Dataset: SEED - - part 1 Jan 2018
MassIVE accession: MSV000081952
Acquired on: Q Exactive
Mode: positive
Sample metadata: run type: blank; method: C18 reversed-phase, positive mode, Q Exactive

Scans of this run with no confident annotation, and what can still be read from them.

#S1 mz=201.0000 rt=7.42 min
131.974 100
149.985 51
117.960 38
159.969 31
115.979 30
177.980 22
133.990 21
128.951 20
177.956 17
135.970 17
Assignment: Likely inorganic or metal-containing ion. (p = 0.80)

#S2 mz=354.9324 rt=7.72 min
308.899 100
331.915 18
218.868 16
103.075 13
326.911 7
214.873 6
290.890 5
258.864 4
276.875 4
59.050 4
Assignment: Likely inorganic or metal-containing ion. (p = 0.80)

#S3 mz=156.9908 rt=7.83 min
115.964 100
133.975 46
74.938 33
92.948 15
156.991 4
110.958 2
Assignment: Likely inorganic or metal-containing ion. (p = 0.80)

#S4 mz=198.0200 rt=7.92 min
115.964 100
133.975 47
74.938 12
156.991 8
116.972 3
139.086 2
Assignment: Likely inorganic or metal-containing ion. (p = 0.80)

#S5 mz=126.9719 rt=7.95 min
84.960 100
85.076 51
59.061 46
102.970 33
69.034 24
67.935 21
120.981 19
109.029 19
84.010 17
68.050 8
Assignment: Formula: undetermined. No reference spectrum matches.

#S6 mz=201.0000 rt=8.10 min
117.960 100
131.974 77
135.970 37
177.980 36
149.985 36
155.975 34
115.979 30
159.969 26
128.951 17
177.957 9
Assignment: Likely inorganic or metal-containing ion. (p = 0.80)

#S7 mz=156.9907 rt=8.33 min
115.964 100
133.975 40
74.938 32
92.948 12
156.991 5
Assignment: Likely inorganic or metal-containing ion. (p = 0.80)

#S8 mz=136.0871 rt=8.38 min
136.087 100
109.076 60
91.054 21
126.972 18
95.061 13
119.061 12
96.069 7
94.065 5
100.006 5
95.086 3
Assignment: Neutral losses: NH3 to 119.061, HCN to 109.076. Formula: undetermined. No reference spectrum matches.

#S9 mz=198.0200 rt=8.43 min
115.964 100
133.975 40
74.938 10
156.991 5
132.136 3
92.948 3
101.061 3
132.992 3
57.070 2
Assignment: Likely inorganic or metal-containing ion. (p = 0.80)

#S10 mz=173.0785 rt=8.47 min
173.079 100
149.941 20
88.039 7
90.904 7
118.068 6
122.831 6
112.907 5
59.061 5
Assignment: Formula: undetermined. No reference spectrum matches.

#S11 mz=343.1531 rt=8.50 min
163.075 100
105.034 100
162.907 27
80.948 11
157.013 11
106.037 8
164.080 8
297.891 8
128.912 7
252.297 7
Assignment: Best ion formula, uncertain: C20H23O5+. This scan alone may not settle the call. (p = 0.70).
Ranked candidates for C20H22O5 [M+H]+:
Di(propylene glycol) dibenzoate, CC(COCC(C)OC(=O)c1ccccc1)OC(=O)c1ccccc1 (0.36)
2-(2-benzoyloxypropoxy)propyl benzoate, CC(COC(=O)c1ccccc1)OCC(C)OC(=O)c1ccccc1 (0.11)
3-(3-benzoyloxypropoxy)propyl benzoate, O=C(OCCCOCCCOC(=O)c1ccccc1)c1ccccc1 (0.06)
something else (0.47)
Peak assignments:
163.075 C10H11O2+
157.013 C6H5O5+
105.034 C7H5O+

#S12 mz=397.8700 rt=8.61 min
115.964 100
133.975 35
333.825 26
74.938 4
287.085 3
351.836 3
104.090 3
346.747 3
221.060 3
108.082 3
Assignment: Likely inorganic or metal-containing ion. (p = 0.80)

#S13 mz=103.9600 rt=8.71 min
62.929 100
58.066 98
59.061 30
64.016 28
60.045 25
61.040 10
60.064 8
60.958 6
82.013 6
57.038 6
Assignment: Formula: undetermined. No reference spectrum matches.

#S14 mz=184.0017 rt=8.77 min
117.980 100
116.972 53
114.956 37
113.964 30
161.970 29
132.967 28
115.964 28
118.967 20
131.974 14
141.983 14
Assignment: Likely inorganic or metal-containing ion. (p = 0.80)

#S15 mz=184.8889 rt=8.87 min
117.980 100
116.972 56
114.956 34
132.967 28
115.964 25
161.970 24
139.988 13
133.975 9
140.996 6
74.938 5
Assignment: Likely inorganic or metal-containing ion. (p = 0.80)

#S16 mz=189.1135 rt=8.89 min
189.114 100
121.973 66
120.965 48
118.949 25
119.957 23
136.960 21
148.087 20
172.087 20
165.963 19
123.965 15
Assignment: Likely inorganic or metal-containing ion. (p = 0.80)

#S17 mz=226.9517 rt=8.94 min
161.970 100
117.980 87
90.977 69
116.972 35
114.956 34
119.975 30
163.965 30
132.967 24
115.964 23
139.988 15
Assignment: Likely inorganic or metal-containing ion. (p = 0.80)

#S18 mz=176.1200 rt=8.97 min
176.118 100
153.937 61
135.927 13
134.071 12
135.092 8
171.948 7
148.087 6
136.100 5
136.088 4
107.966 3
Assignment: Formula: undetermined. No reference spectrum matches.

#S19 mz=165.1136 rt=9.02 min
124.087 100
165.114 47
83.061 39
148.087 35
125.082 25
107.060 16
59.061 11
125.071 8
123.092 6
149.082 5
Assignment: Formula: undetermined. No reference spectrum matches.

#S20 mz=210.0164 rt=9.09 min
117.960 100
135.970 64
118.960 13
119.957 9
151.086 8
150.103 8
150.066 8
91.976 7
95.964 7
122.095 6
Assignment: Likely inorganic or metal-containing ion. (p = 0.80)

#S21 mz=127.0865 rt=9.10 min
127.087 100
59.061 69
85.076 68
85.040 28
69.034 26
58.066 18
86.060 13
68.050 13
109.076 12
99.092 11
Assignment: Neutral losses: H2O to 109.076, CO to 99.092, C2H2O to 85.076, C3H6 to 85.040. Formula: undetermined. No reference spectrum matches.

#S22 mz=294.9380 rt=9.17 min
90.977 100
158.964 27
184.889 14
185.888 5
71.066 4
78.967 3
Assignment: Likely inorganic or metal-containing ion. (p = 0.80)

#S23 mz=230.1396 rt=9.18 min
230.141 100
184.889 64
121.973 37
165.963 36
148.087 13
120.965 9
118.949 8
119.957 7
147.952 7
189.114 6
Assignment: Formula: undetermined. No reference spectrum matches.

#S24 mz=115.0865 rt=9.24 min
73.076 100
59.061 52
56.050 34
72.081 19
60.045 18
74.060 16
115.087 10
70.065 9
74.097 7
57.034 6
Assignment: Ion C5H11N2O+, likely [M+H]+ of C5H10N2O; structure open. (p = 0.89).
Ranked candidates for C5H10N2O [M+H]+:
N-(1-aminopropylidene)acetamide, CCC(N)=NC(C)=O (0.08)
N-ethanimidoyl-N-methylacetamide, CC(=N)N(C)C(C)=O (0.05)
something else (0.87)
Peak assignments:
115.087 C5H11N2O+ (precursor)
74.060 C3H8NO+ (loss of C2H3N)
73.076 C3H9N2+ (loss of C2H2O)
72.081 C4H10N+ (loss of HNCO)
70.065 C4H8N+ (loss of CH3NO)
60.045 C2H6NO+ (loss of C3H5N)
59.061 C2H7N2+ (loss of C3H4O)
57.034 C3H5O+ (loss of C2H6N2)
56.050 C3H6N+ (loss of C2H5NO)

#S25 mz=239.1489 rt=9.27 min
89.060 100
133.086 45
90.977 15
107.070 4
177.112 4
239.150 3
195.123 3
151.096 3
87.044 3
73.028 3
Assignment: Formula: undetermined. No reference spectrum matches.

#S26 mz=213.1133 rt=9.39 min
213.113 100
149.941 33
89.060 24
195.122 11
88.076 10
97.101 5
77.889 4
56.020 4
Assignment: Formula: undetermined. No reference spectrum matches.

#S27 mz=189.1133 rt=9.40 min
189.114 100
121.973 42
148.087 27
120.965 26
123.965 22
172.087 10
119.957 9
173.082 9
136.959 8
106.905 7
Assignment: Neutral losses: NH3 to 172.087. Formula: undetermined. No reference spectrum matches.

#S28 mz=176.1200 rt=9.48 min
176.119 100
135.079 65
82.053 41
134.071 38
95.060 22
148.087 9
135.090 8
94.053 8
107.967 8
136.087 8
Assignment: Formula: undetermined. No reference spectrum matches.

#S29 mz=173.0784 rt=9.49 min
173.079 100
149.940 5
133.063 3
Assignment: Best ion formula, uncertain: C7H10N4Na+. This ion alone may not settle the call.

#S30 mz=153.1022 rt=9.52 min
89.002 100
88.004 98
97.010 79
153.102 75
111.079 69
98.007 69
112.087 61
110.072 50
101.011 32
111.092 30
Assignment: Neutral losses: C2H2O to 111.092. Formula: undetermined. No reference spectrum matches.

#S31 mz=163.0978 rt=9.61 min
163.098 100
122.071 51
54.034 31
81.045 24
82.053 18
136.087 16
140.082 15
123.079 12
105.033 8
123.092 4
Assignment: Neutral losses: HCN to 136.087. Formula: undetermined. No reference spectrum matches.

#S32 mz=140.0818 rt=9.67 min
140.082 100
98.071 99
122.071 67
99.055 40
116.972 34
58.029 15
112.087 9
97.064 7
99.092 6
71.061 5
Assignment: Neutral losses: H2O to 122.071, C2H2O to 98.071. Formula: undetermined. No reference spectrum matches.

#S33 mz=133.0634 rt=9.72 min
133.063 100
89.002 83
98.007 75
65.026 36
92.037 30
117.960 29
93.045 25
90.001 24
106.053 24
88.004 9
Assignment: Neutral losses: HCN to 106.053. Formula: undetermined. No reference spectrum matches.

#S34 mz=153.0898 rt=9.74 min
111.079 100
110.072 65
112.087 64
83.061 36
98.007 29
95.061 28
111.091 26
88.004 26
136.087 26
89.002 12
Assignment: Best ion formula, uncertain: C9H13O2+. The call may need more than this one scan.
